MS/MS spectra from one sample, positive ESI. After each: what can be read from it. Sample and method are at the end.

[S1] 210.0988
210.0981	100	precursor
195.0751	25	C7H9N5O2+•
126.0663	6	C5H8N3O+ loss of C3H4N2O
154.0605	4	C6H8N3O2+ loss of C2H4N2
150.0914	4
130.9820	3
57.0453	2	C2H5N2+
150.0547	2
151.0749	2
122.0595	2
136.1122	2
192.1376	2
144.9610	1
192.1014	1
148.9770	1
134.8464	1
169.1932	1
142.8411	1
Interpretation: C8H12N5O2+; most likely C8H11N5O2 as [M+H]+. No structure assigned. A better scan would help confirm this. Estimated probability 0.81. Retention 1.0 min.
Possible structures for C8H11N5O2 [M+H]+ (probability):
  8-Aminocaffeine, Cn1c(=O)c2c(nc(N)n2C)n(C)c1=O: 0.06
  8-hydroxy-6-imino-1,3,9-trimethylpurin-2-one, Cn1c(=N)c2nc(O)n(C)c2n(C)c1=O: 0.04
  2-amino-6-methoxy-7,9-dimethylpurin-8-one, COc1nc(N)nc2c1n(C)c(=O)n2C: 0.03
  other: 0.87

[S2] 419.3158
71.0862	100	C5H11+
149.0234	76	C8H5O3+
57.0706	48	C4H9+
85.1018	41	C6H13+
126.0554	9
215.7641	7
56.0740	5
Interpretation: C26H43O4+; most likely C26H42O4 as [M+H]+. No structure assigned. Estimated probability 0.97. Retention 1.3 min.
Possible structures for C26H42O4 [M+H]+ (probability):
  Diisononyl phthalate, CC(C)CCCCCCOC(=O)c1ccccc1C(=O)OCCCCCCC(C)C: 0.30
  Bis(3,5,5-trimethylhexyl) phthalate, CC(CCOC(=O)c1ccccc1C(=O)OCCC(C)CC(C)(C)C)CC(C)(C)C: 0.05
  bis(2,4-dimethylheptyl) benzene-1,2-dicarboxylate, CCCC(C)CC(C)COC(=O)c1ccccc1C(=O)OCC(C)CC(C)CCC: 0.03
  other: 0.62

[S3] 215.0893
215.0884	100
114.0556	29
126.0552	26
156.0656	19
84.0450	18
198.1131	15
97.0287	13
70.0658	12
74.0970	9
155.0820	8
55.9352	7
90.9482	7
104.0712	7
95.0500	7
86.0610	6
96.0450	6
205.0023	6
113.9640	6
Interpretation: Small ions: 156.0656 C7H10NO3+, 155.0820 C7H11N2O2+, 104.0712 C4H10NO2+, 96.0450 C5H6NO+, 84.0450 C4H6NO+. Retention 1.0 min.

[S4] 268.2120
74.0970	100
87.0446	7	C4H7O2+
57.0707	6	C4H9+
93.0111	6
147.0210	6
136.0620	5
228.0090	5
55.0184	5	C3H3O+
70.0658	5
250.1463	4
108.0812	4
250.1098	4
147.0466	4
Interpretation: Ion formula probably C12H30NO5+. Estimated probability 0.58. Retention 1.0 min.

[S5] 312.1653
74.0971	100	C4H12N+
218.9049	47
266.1758	33
303.3143	16
294.0949	15
127.0400	14	C6H7O3+
110.8465	14
108.0813	13	C7H10N+
Interpretation: Ion formula probably C12H26NO8+. This ion alone may not settle the call. Estimated probability 0.81. Retention 1.1 min.

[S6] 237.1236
237.1232	100	precursor
219.1136	41	C12H15N2O2+ loss of H2O
213.9216	21
205.0970	14	C11H13N2O2+ loss of CH4O
55.9350	11
183.9122	11
177.0896	9
149.0957	8	C10H13O+ loss of C2H4N2O2
119.0857	6	C9H11+
177.1043	6
219.0772	6
83.0493	6	C5H7O+
223.0075	6
93.0705	5	C7H9+
201.9221	5
203.9379	5
213.9810	5
192.1003	5
Interpretation: C12H17N2O3+; most likely C12H16N2O3 as [M+H]+. No structure assigned. Estimated probability 0.70. Retention 1.3 min.
Possible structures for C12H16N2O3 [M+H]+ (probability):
  Cyclobarbital, CCC1(C2=CCCCC2)C(=O)NC(=O)NC1=O: 0.47
  other: 0.53

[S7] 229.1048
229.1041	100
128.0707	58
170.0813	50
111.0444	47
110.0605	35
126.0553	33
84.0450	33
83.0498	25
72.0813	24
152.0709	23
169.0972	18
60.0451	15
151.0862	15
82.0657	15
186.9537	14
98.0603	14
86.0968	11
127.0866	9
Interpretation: Small ions: 170.0813 C8H12NO3+, 169.0972 C8H13N2O2+, 152.0709 C8H10NO2+, 127.0866 C6H11N2O+, 110.0605 C6H8NO+, 98.0603 C5H8NO+, 86.0968 C5H12N+, 84.0450 C4H6NO+, 82.0657 C5H8N+, 72.0813 C4H10N+. Retention 1.3 min.

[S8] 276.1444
83.0494	100	C5H7O+
129.0545	93	C6H9O3+
111.0442	90	C6H7O2+
202.1065	67
99.0444	59	C5H7O2+
219.8059	53
69.0703	48	C5H9+
96.0449	48	C5H6NO+
148.0759	46	C9H10NO+
113.0596	45	C6H9O2+
138.0546	43	C7H8NO2+
85.0287	42	C4H5O2+
72.0448	39	C3H6NO+
81.0336	38	C5H5O+
97.0648	36	C6H9O+
130.0861	35	C6H12NO2+
144.0669	33
84.0448	33	C4H6NO+
Interpretation: Ion formula probably C12H22NO6+. A better scan would help confirm this. Estimated probability 0.70. Retention 1.1 min.
Possible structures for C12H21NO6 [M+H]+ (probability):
  CC(=O)NC1C(OC2CCC2)OC(CO)C(O)C1O: 0.24
  C=CCOC1C(O)C(CO)OC(OC)C1NC(C)=O: 0.08
  other: 0.68

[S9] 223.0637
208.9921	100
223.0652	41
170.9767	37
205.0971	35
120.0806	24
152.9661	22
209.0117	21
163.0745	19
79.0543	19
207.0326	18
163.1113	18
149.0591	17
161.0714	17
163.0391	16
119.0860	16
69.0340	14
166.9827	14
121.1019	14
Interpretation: Small ions: 120.0806 C8H10N+, 119.0860 C9H11+, 79.0543 C6H7+, 69.0340 C4H5O+. Retention 1.1 min.

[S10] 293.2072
74.0970	100	C4H12N+
170.0813	26
57.0706	15	C4H9+
220.1043	10
128.0710	9	C6H10NO2+
111.0445	9	C6H7O2+
149.0233	8
188.0911	7
85.0289	6	C4H5O2+
71.0497	6	C4H7O+
247.1072	5
113.0603	5	C6H9O2+
101.0596	5	C5H9O2+
257.1537	4
59.0501	4	C3H7O+
234.1068	4
70.9183	4
129.0540	3
Interpretation: Ion formula probably C13H29N2O5+. This ion alone may not settle the call. Estimated probability 0.83. Retention 1.1 min.

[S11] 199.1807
74.0970	100	C4H12N+
100.0761	29	C5H10NO+ loss of C6H13N
111.0444	24
199.1807	23	precursor
121.0287	9
112.9999	7
139.0391	7
83.0860	7	C6H11+
83.0495	6	C5H7O+
72.0450	6	C3H6NO+
69.0705	5	C5H9+
55.0548	4	C4H7+
55.0184	4
185.0440	4
114.0915	3
95.0497	3
Interpretation: C11H23N2O+; most likely C11H22N2O as [M+H]+. No structure assigned. Estimated probability 0.90. Retention 1.2 min.
Possible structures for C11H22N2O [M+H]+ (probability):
  3-cyclohexyl-1,1-diethylurea, CCN(CC)C(=O)NC1CCCCC1: 0.20
  other: 0.80

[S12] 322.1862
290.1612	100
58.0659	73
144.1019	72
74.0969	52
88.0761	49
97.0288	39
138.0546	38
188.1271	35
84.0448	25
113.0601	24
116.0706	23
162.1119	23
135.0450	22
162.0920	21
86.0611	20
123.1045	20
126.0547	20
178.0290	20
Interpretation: Losses from the precursor: CH4O to 290.1612. Small ions: 144.1019 C7H14NO2+, 116.0706 C5H10NO2+, 113.0601 C6H9O2+, 97.0288 C5H5O2+, 88.0761 C4H10NO+, 84.0448 C4H6NO+, 74.0969 C4H12N+. Retention 1.3 min.

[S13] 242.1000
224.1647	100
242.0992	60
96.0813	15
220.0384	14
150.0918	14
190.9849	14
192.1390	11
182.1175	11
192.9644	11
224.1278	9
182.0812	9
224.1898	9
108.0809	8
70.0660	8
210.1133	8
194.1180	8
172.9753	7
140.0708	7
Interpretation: Ion formula C9H17NNaO5+; adduct and structure open. This ion alone may not settle the call. Retention 1.0 min.

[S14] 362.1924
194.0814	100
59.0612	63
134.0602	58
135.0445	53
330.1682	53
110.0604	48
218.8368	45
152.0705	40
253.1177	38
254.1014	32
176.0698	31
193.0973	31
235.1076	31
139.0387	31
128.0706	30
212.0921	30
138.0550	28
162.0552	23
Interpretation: Small ions: 152.0705 C8H10NO2+, 138.0550 C7H8NO2+, 128.0706 C6H10NO2+, 110.0604 C6H8NO+. Retention 0.9 min.

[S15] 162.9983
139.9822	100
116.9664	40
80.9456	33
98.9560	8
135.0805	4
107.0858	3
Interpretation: Reads as inorganic or metal-containing ion. Estimated probability 0.80. Retention 1.0 min.

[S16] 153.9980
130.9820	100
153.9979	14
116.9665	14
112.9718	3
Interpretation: Reads as inorganic or metal-containing ion. Estimated probability 0.80. Retention 0.9 min.

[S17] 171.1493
89.0714	100	C3H9N2O+ loss of C6H10
171.1492	91	precursor
72.0450	82	C3H6NO+ loss of C6H13N
129.1024	42	C6H13N2O+ loss of C3H6
83.0860	22	C6H11+ loss of C3H8N2O
111.0444	18
148.9772	13
55.0549	11	C4H7+
83.0497	10	C5H7O+ loss of C4H12N2
85.0288	7
139.0391	7
84.0813	5	C5H10N+ loss of C4H9NO
130.9666	5
89.9403	4
129.0743	4
125.0596	4
112.0478	3
107.9505	3
Interpretation: [M+H]+ of C9H18N2O; best candidate, uncertain: 3-Cyclohexyl-1,1-dimethylurea, CN(C)C(=O)NC1CCCCC1. Estimated probability 0.61. Retention 1.2 min.
Possible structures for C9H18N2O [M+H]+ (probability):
  3-Cyclohexyl-1,1-dimethylurea, CN(C)C(=O)NC1CCCCC1: 0.61
  other: 0.39

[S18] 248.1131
75.0448	100	C3H7O2+
83.0497	85	C5H7O+
69.0341	83	C4H5O+
160.0759	71
111.0444	60	C6H7O2+
120.0659	40
128.0709	32
159.0923	30
220.1449	30
170.0822	28	C8H12NO3+ loss of C2H6O3
129.0552	28	C6H9O3+
188.0917	23	C8H14NO4+ loss of C2H4O2
84.0450	22
102.0554	21
85.0291	20	C4H5O2+
177.1025	19
202.1244	18
144.0659	14
Interpretation: Ion formula probably C10H18NO6+. This spectrum alone may not be enough to confirm it. Estimated probability 0.64. Retention 1.1 min.

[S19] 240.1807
89.0603	100	C4H9O2+
195.1227	73	C8H19O5+ loss of C2H7N
133.0860	41
182.1536	32
180.1021	15
222.1489	10
134.0266	9
180.0647	8
107.0709	8	C4H11O3+
151.0961	7	C6H15O4+ loss of C4H11NO
194.1174	7
138.0555	7
120.0800	6
208.0244	6
177.1130	6	C8H17O4+ loss of C2H9NO
106.9729	6
222.1120	5
166.1535	5
Interpretation: Ion formula probably C10H26NO5+. Estimated probability 0.68. Retention 1.3 min.
Possible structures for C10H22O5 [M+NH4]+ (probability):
  3,6,9,12-Tetraoxatetradecan-1-ol, CCOCCOCCOCCOCCO: 0.30
  other: 0.70

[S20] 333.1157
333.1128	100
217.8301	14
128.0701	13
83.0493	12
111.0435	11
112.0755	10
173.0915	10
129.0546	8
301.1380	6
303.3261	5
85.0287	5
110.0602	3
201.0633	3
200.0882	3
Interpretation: Small ions: 129.0546 C6H9O3+, 112.0755 C6H10NO+, 110.0602 C6H8NO+, 85.0287 C4H5O2+, 83.0493 C5H7O+. Retention 1.1 min.

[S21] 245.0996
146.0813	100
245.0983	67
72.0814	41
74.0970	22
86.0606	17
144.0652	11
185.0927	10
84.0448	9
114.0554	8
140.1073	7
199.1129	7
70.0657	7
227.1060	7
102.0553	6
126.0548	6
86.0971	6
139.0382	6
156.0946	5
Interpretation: Small ions: 140.1073 C8H14NO+, 126.0548 C6H8NO2+, 114.0554 C5H8NO2+, 102.0553 C4H8NO2+, 86.0606 C4H8NO+, 84.0448 C4H6NO+, 74.0970 C4H12N+, 72.0814 C4H10N+, 70.0657 C4H8N+. Retention 1.1 min.

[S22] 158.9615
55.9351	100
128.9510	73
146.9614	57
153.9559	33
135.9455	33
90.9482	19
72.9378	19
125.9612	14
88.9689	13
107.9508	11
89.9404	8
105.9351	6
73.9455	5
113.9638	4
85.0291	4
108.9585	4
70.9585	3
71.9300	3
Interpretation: Reads as inorganic or metal-containing ion. Estimated probability 0.80. Retention 1.3 min.

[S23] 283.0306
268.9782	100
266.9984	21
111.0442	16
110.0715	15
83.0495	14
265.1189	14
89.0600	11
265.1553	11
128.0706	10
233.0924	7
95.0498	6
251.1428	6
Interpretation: Reads as inorganic or metal-containing ion. A better scan would help confirm this. Estimated probability 0.78. Retention 1.3 min.

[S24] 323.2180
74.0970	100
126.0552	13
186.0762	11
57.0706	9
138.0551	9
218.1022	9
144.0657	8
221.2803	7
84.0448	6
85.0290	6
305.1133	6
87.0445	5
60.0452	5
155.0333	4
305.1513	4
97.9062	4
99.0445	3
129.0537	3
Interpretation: Small ions: 87.0445 C4H7O2+, 85.0290 C4H5O2+, 84.0448 C4H6NO+, 74.0970 C4H12N+. Candidate ion formulas, none certain: C14H31N2O6+ 0.31. Retention 0.9 min.

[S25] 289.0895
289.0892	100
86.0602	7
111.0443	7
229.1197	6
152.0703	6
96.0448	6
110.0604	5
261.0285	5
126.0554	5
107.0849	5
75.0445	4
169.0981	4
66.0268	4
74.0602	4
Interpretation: Ion formula C10H18NaO8+; adduct and structure open. This ion alone may not settle the call. Retention 1.0 min.

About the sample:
Source given for the study: environmental samples
Mass spectrometer: Q Exactive HF
Preparation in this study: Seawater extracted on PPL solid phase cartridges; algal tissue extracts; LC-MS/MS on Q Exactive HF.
This injection: water position: Mid_water; extract: PPL solid phase extraction; material: seawater dissolved organic matter; setting: kelp forest site 1
Data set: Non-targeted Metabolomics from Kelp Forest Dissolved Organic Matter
